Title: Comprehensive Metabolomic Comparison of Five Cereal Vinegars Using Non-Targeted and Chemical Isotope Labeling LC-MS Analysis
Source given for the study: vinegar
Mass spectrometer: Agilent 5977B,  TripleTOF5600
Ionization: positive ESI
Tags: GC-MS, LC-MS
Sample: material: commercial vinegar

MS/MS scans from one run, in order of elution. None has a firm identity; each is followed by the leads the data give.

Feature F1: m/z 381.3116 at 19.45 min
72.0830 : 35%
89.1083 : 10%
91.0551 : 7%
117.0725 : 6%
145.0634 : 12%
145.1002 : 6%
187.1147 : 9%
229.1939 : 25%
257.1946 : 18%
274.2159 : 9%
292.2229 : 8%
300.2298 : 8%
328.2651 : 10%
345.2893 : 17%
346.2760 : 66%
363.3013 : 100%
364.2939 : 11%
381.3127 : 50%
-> Tentative composition C22H41N2O3+. Confidence 0.81.
Peak formulas, by exact mass: 89.1083: C4H13N2+; 91.0551: C7H7+; 328.2651: C22H34NO+ (2 H2O + NH3 lost); 345.2893: C22H37N2O+ (2 H2O lost); 346.2760: C22H36NO2+ (H2O + NH3 lost); 363.3013: C22H39N2O2+ (H2O lost); 381.3127: precursor

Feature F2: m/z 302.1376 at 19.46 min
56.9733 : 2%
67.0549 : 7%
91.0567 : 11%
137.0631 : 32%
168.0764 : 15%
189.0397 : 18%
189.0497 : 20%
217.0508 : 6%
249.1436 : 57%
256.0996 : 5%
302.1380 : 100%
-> Tentative composition C15H21NNaO4+. Another ion of the same compound would help confirm this.

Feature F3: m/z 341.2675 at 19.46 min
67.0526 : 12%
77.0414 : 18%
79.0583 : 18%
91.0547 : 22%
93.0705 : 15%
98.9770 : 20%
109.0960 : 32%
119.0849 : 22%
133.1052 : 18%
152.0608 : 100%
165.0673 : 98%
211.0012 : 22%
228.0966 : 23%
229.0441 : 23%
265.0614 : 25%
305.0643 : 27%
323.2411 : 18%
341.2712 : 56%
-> Fragments with one fitting formula: 93.0705 C7H9+, 91.0547 C7H7+. Possible markers: 91.0547 (benzyl or tropylium). Formula: undetermined. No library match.

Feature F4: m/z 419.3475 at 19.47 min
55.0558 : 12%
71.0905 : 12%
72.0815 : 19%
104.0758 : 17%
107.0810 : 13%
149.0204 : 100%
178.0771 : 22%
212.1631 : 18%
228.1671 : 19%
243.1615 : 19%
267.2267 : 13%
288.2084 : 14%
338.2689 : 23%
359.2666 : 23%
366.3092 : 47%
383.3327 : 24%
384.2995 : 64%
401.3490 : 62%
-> Fragments with one fitting formula: 107.0810 C3H11N2O2+, 72.0815 C4H10N+. Formula: undetermined. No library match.

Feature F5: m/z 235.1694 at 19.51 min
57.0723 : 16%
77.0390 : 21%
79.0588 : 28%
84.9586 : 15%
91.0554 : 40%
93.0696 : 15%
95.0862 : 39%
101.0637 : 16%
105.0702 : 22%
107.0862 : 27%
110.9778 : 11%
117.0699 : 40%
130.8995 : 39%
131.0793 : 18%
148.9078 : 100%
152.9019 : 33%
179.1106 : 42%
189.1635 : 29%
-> Neutral losses: CH2O2 to 189.1635. Fragments with one fitting formula: 117.0699 C9H9+, 107.0862 C8H11+, 105.0702 C8H9+, 95.0862 C7H11+, 93.0696 C7H9+, 91.0554 C7H7+, 77.0390 C6H5+. Possible markers: 91.0554 (benzyl or tropylium). Formula: undetermined. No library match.

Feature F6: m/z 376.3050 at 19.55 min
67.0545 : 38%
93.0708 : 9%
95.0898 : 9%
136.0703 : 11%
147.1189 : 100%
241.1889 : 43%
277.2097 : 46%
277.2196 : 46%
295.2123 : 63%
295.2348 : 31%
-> Fragments with one fitting formula: 93.0708 C7H9+, 67.0545 C5H7+. Formula: undetermined. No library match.

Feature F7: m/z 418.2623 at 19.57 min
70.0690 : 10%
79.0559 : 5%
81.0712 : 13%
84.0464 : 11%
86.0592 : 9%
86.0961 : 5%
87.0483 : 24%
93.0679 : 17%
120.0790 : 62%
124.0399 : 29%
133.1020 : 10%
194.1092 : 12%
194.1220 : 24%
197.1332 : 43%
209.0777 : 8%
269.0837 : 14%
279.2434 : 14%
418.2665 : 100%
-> Tentative composition C21H40NO5S+. The call may need more than this one scan. Confidence 0.65.
Peak formulas, by exact mass: 81.0712: C6H9+; 86.0592: C4H8NO+; 86.0961: C5H12N+; 124.0399: C6H6NO2+; 133.1020: C10H13+; 194.1092: C15H14+•; 194.1220: C8H20NO2S+; 197.1332: C15H17+; 418.2665: precursor

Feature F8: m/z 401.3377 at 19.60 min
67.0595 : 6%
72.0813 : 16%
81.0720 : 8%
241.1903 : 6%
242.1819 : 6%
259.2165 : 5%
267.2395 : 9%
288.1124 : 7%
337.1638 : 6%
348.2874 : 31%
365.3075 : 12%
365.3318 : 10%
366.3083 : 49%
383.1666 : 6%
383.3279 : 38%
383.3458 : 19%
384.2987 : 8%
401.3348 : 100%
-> Neutral losses: H2O to 383.3279. Fragments with one fitting formula: 72.0813 C4H10N+. Formula: undetermined. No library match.

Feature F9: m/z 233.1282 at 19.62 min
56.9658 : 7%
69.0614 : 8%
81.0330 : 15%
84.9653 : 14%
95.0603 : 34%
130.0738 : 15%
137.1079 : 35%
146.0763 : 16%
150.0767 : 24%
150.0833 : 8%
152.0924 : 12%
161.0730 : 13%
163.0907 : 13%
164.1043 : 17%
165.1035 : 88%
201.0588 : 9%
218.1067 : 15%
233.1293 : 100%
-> Tentative composition C13H17N2O2+. Confidence 0.74.
Peak formulas, by exact mass: 81.0330: C5H5O+; 95.0603: C5H7N2+; 137.1079: C8H13N2+ (C5H4O2 lost); 165.1035: C9H13N2O+ (C4H4O lost); 218.1067: C12H14N2O2+•; 233.1293: precursor

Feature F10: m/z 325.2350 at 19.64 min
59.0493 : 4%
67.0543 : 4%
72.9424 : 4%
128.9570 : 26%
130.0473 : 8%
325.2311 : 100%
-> Fragments with one fitting formula: 67.0543 C5H7+, 59.0493 C3H7O+. Formula: undetermined. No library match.

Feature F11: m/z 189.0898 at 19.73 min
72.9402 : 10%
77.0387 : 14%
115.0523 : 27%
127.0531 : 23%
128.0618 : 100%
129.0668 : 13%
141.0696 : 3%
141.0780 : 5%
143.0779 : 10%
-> Fragments with one fitting formula: 77.0387 C6H5+. Candidate ion formulas, none certain: C12H13O2+ 0.62. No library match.

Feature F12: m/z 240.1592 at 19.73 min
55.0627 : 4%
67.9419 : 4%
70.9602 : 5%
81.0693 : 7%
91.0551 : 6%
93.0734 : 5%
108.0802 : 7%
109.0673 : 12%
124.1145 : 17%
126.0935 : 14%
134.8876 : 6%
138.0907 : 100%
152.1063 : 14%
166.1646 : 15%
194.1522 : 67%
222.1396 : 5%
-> Ion C13H22NO3+, likely [M+H]+ of C13H21NO3; structure open.

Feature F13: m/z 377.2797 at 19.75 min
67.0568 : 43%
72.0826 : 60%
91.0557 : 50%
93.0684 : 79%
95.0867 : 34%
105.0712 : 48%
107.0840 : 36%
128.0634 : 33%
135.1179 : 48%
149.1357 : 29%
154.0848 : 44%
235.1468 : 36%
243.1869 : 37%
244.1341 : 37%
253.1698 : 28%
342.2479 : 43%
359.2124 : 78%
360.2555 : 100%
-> Neutral losses: NH3 to 360.2555. Fragments with one fitting formula: 135.1179 C10H15+, 105.0712 C8H9+, 95.0867 C7H11+. Formula: undetermined. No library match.

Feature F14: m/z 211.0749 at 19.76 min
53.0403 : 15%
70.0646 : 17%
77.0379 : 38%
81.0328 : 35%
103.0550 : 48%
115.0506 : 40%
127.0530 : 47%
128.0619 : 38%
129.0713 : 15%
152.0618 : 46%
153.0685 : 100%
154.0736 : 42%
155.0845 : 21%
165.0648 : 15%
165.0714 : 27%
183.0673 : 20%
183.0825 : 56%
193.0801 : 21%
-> Fragments with one fitting formula: 129.0713 C10H9+, 103.0550 C8H7+, 70.0646 C4H8N+. Possible markers: 70.0646 (proline immonium). Formula: undetermined. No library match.

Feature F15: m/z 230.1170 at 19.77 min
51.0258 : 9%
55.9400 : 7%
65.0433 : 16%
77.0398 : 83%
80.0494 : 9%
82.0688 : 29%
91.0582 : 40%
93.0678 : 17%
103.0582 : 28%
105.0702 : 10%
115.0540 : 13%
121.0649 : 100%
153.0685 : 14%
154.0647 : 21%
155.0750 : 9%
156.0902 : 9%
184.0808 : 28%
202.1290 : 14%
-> Ion C14H16NO2+, likely [M+H]+ of C14H15NO2; structure open. Confidence 0.81.
Peak formulas, by exact mass: 77.0398: C6H5+; 80.0494: C5H6N+; 105.0702: C8H9+; 115.0540: C9H7+; 121.0649: C8H9O+; 154.0647: C11H8N+ (C3H8O2 lost)
